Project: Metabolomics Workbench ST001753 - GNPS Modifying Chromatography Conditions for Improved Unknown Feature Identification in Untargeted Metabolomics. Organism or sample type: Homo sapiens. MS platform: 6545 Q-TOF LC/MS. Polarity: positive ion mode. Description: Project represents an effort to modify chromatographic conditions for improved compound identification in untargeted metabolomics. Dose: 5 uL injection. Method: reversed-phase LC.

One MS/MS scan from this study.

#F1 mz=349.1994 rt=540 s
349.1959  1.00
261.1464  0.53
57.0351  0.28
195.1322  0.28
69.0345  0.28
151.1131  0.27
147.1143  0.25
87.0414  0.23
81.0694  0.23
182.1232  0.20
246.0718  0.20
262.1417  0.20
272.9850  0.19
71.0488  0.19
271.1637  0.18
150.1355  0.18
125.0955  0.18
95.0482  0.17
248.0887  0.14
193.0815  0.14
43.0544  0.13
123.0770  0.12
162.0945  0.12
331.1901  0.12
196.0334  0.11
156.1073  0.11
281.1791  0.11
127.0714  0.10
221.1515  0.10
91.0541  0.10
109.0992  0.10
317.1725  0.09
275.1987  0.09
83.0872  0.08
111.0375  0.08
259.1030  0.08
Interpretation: Neutral losses: H2O to 331.1901, CH4O to 317.1725, C2H2O3 to 275.1987. By mass alone: 91.0541 C7H7+, 81.0694 C6H9+, 69.0345 C4H5O+, 43.0544 C3H7+. Commonly read as 91.0541 (benzyl or tropylium), though other structures fit.
